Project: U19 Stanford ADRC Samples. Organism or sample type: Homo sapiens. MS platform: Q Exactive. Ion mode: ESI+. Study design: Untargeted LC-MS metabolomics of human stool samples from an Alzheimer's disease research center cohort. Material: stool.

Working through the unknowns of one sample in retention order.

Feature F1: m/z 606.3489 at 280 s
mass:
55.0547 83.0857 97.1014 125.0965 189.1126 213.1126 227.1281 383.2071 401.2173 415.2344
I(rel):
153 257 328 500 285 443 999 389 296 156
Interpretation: Tentative composition C29H52NO12+.

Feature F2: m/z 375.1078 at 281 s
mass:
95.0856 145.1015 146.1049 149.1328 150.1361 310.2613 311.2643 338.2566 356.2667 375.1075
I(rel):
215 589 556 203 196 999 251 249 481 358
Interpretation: By mass alone: 149.1328 C11H17+, 145.1015 C11H13+, 95.0856 C7H11+. No formula scored well. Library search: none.

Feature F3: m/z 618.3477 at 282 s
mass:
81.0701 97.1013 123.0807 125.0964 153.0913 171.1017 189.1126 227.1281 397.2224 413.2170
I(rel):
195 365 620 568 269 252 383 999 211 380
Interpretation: By mass alone: 125.0964 C8H13O+, 123.0807 C8H11O+, 97.1013 C7H13+. Formula candidates: C30H52NO12+ (score 0.20, explains 89%). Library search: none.

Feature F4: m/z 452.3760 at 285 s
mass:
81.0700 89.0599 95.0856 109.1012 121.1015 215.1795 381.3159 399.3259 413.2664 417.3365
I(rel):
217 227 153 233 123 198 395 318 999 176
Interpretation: Tentative composition C27H50NO4+. (p = 0.61)

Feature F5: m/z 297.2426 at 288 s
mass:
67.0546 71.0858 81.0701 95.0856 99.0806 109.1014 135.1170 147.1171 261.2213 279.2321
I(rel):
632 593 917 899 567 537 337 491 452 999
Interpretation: Losses from the precursor: H2O to 279.2321, 2 H2O to 261.2213. A weak lead: FA 18:1;O2, C18H34O4, [M+H-H2O]+. (p = 0.54)

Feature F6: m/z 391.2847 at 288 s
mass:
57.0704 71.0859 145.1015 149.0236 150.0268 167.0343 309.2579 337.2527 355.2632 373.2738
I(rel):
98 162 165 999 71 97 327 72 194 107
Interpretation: Losses from the precursor: H2O to 373.2738, 2 H2O to 355.2632. Fragment formulas: 309.2579 C23H33+, 149.0236 C8H5O3+. [M+H]+ of C24H38O4; probably 12-Ketolithocholic acid, CC(CCC(=O)O)C1CCC2C3CCC4CC(O)CCC4(C)C3CC(=O)C12C or a near isomer. Class: Steroids and steroid derivatives. (p = 0.75).
Candidates for C24H38O4 [M+H]+, with the chance of each: 12-Ketolithocholic acid, CC(CCC(=O)O)C1CCC2C3CCC4CC(O)CCC4(C)C3CC(=O)C12C: 28%; 3beta-Hydroxy-11-oxo-5beta-cholan-24-oic Acid, CC(CCC(=O)O)C1CCC2C3CCC4CC(O)CCC4(C)C3C(=O)CC12C: 12%; 3alpha,7beta-Dihydroxy-5beta-chol-22-en-24-oic Acid, CC(C=CC(=O)O)C1CCC2C3C(O)CC4CC(O)CCC4(C)C3CCC12C: 6%; 7beta-Hydroxy-12-oxo-5beta-cholan-24-oic Acid, CC(CCC(=O)O)C1CCC2C3C(O)CC4CCCCC4(C)C3CC(=O)C12C: 5%; other: 49%

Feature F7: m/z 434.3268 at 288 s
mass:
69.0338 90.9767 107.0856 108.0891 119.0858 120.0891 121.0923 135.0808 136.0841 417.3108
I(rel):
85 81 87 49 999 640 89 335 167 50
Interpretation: Tentative composition C26H44NO4+. A better scan would help confirm this. (p = 0.76)

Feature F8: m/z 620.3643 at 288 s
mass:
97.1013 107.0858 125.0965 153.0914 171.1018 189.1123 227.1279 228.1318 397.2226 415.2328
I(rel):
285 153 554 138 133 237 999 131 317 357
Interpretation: Tentative composition C30H54NO12+.

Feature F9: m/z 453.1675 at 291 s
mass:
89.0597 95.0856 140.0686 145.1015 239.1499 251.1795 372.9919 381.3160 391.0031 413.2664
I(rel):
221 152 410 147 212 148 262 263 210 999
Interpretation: Fragment formulas: 251.1795 C19H23+, 239.1499 C10H23O6+, 145.1015 C11H13+, 95.0856 C7H11+. Tentative composition C24H30KO6+. Some main peaks are unassigned, so the spectrum may be mixed.

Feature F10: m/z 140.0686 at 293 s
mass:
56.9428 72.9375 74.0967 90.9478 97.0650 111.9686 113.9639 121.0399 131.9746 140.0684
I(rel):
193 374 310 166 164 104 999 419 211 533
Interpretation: No formula scored well. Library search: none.

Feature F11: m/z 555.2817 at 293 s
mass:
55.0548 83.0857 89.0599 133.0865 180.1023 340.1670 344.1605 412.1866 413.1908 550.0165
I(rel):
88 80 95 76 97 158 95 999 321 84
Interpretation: By mass alone: 89.0599 C4H9O2+, 83.0857 C6H11+, 55.0548 C4H7+. No formula scored well. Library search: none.

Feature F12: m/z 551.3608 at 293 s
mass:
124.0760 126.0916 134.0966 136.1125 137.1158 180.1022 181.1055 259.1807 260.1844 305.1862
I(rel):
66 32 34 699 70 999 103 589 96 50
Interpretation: By mass alone: 136.1125 C9H14N+, 124.0760 C7H10NO+. No formula scored well. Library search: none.

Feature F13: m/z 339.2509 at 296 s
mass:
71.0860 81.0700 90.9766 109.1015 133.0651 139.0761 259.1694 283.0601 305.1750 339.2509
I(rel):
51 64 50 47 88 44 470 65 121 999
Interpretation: Tentative composition C18H36NaO4+. A better scan would help confirm this.

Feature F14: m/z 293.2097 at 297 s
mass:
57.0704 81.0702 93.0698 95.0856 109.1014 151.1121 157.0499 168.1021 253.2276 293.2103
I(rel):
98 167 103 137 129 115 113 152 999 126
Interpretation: By mass alone: 109.1014 C8H13+, 95.0856 C7H11+, 81.0702 C6H9+. No formula scored well. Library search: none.

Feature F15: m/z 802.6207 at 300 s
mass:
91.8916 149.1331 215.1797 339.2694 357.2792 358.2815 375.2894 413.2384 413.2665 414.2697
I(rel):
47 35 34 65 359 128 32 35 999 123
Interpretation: Tentative composition C48H84NO8+. Another ion of the same compound would help confirm this.

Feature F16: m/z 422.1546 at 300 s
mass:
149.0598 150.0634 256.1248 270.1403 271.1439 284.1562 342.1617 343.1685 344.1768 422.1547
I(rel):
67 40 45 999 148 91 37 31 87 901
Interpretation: Tentatively CC(C)c1nc(N(C)S(C)(=O)=O)nc(-c2ccc(F)cc2)c1C=CC1OCCO1 or a related isomer (C20H24FN3O4S, [M+H]+). (p = 0.52)

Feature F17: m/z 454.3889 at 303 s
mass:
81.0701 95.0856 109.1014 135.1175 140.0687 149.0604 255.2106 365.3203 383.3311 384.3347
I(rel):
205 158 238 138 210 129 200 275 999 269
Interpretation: Fragments: 383.3311 C27H43O+, 365.3203 C27H41+. [M+NH4]+ of C27H48O4; probably 5beta-cholestane-3alpha,7alpha,12alpha,26-tetrol, CC(CO)CCCC(C)C1CCC2C3C(O)CC4CC(O)CCC4(C)C3CC(O)C12C or a near isomer. Class: Steroids and steroid derivatives. (p = 0.84).
Candidates for C27H48O4 [M+NH4]+, with the chance of each: Cholestane-3,7,12,25-tetrol, CC(CCCC(C)(C)O)C1CCC2C3C(O)CC4CC(O)CCC4(C)C3CC(O)C12C: 11%; 5beta-cholestane-3alpha,7alpha,12alpha,26-tetrol, CC(CO)CCCC(C)C1CCC2C3C(O)CC4CC(O)CCC4(C)C3CC(O)C12C: 8%; 5beta-cholestane-3alpha,7alpha,12alpha,24-tetrol, CC(C)C(O)CCC(C)C1CCC2C3C(O)CC4CC(O)CCC4(C)C3CC(O)C12C: 5%; 5beta-Cholestane-3alpha,7alpha,12alpha,23-tetrol, CC(C)CC(O)CC(C)C1CCC2C3C(O)CC4CC(O)CCC4(C)C3CC(O)C12C: 3%; other: 73%

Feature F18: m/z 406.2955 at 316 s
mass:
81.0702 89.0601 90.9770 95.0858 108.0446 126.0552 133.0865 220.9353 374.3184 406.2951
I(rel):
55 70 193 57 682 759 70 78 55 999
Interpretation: Peaks explained: 126.0552 C6H8NO2+, 108.0446 C6H6NO+, 95.0858 C7H11+, 81.0702 C6H9+. Ion C24H40NO4+, likely [M+H]+ of C24H39NO4; structure open. (p = 0.85)

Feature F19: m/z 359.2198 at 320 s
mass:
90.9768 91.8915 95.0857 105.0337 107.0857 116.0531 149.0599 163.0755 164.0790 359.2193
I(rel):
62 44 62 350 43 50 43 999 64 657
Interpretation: Tentative composition C20H32NaO4+. A better scan would help confirm this. (p = 0.80)

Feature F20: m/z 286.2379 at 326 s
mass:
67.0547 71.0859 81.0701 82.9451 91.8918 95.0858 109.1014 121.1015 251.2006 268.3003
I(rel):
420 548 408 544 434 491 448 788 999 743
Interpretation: Losses from the precursor: H2O + NH3 to 251.2006. Tentative composition C16H32NO3+. (p = 0.81)

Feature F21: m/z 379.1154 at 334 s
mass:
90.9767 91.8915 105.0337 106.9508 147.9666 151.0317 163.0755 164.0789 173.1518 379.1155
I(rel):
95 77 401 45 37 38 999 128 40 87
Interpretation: Tentative composition C20H20NaO6+. Another ion of the same compound would help confirm this. (p = 0.79)

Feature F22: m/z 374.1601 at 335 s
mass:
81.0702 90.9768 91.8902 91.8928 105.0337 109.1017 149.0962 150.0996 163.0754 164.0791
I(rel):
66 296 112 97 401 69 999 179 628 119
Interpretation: Ion C20H24NO6+, likely [M+NH4]+ of C20H20O6; structure open. (p = 0.87)

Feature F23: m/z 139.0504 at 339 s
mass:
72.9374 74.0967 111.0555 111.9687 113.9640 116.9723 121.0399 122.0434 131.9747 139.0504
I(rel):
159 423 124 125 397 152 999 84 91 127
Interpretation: Losses from the precursor: H2O to 121.0399, CO to 111.0555. Main product ions: 121.0399 C6H5N2O+, 111.0555 C5H7N2O+. [M+H]+ of C6H6N2O2; best candidate, uncertain: Urocanic acid, O=C(O)C=Cc1cnc[nH]1.

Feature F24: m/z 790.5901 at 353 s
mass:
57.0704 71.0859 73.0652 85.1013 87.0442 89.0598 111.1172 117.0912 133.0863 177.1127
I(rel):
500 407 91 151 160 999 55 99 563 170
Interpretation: Ion C39H84NO14+, likely [M+NH4]+ of C39H80O14; structure open. Class: Organooxygen compounds. (p = 0.88).
Candidates for C39H80O14 [M+NH4]+, with the chance of each: CCCCCCCCCCCCCOCCOCCOCCOCCOCCOCCOCCOCCOCCOCCOCCOCCOCCO: 26%; CC(C)CCCCCCCCCCOCCOCCOCCOCCOCCOCCOCCOCCOCCOCCOCCOCCOCCO: 5%; other: 69%

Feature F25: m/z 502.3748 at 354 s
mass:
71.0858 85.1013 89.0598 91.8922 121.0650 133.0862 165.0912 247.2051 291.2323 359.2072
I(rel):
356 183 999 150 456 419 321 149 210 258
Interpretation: Peaks explained: 359.2072 C18H31O7+, 247.2051 C17H27O+, 165.0912 C10H13O2+, 121.0650 C8H9O+, 85.1013 C6H13+, 71.0858 C5H11+. Tentatively CCCCCCCCCc1ccc(OCCOCCOCCOCCOCCOCCO)cc1 or a related isomer (C27H48O7, [M+NH4]+). Class: Benzene and substituted derivatives. (p = 0.51).
Candidates for C27H48O7 [M+NH4]+, with the chance of each: CCCCCCC(C)(C)c1ccc(OCCOCCOCCOCCOCCOCCO)cc1: 21%; CCCCCCCCCc1ccc(OCCOCCOCCOCCOCCOCCO)cc1: 14%; other: 65%

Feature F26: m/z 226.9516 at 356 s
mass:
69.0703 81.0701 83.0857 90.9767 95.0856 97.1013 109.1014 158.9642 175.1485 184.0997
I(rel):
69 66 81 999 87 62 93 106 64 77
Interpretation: Probably not a sample metabolite as such: salt cluster ion, C3HO4F3Na3+. A better scan would help confirm this. (p = 0.93)

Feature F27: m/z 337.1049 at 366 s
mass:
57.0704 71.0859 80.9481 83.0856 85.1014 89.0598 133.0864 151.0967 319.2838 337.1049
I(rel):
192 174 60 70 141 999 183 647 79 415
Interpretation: Tentative composition C18H18NaO5+. This spectrum alone may not be enough to confirm it. (p = 0.67)

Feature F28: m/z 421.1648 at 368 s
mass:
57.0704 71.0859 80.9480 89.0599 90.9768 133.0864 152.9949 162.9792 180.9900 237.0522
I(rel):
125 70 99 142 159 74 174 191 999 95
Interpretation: By mass alone: 133.0864 C6H13O3+, 89.0599 C4H9O2+, 57.0704 C4H9+. No formula scored well. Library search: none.

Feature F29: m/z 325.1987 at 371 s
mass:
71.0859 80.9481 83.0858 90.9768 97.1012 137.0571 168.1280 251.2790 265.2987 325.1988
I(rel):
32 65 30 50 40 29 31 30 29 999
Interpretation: Ion formula C16H30NaO5+; adduct and structure open. Another ion of the same compound would help confirm this.

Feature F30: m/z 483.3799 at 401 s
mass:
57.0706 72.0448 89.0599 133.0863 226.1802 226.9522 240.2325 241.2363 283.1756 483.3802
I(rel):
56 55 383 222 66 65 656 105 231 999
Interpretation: By mass alone: 133.0863 C6H13O3+, 89.0599 C4H9O2+, 57.0706 C4H9+. Possible markers: 133.0863 (polyethylene glycol unit), 89.0599 (polyethylene glycol unit). No formula scored well. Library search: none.

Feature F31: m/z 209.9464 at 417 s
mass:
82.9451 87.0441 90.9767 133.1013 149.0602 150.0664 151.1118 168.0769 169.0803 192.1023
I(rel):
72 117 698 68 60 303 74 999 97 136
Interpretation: No formula scored well. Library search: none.

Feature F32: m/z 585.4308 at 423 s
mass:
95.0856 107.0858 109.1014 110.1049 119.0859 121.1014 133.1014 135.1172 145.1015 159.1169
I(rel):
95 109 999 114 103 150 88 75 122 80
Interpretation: Tentatively Antheraxanthin, CC(C=CC=C(C)C=CC1=C(C)CC(O)CC1(C)C)=CC=CC=C(C)C=CC=C(C)C=CC12OC1(C)CC(O)CC2(C)C or a related isomer (C40H56O3, [M+H]+). Class: Prenol lipids. (p = 0.62).
Candidates for C40H56O3 [M+H]+, with the chance of each: capsanthin, CC(C=CC=C(C)C=CC(=O)C1(C)CC(O)CC1(C)C)=CC=CC=C(C)C=CC=C(C)C=CC1=C(C)CC(O)CC1(C)C: 30%; Antheraxanthin, CC(C=CC=C(C)C=CC1=C(C)CC(O)CC1(C)C)=CC=CC=C(C)C=CC=C(C)C=CC12OC1(C)CC(O)CC2(C)C: 26%; CC(=O)CCCC(C)(C)C(=O)C=CC(C)=CC=CC(C)=CC=CC=C(C)C=CC=C(C)C=CC12OC1(C)CCCC2(C)C: 6%; other: 38%

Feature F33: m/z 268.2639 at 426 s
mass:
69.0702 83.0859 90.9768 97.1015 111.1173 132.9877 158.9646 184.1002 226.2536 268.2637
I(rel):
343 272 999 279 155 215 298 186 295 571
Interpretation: Losses from the precursor: C2H2O to 226.2536. Tentative composition C17H34NO+. (p = 0.80).
Candidates for C17H33NO [M+H]+, with the chance of each: N-[(E)-pentadec-2-enyl]acetamide, CCCCCCCCCCCCC=CCNC(C)=O: 37%; other: 63%

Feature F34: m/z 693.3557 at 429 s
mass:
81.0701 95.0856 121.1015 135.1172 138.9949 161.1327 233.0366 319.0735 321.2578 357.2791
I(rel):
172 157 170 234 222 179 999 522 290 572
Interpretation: Tentative composition C41H54ClO7+. (p = 0.87)
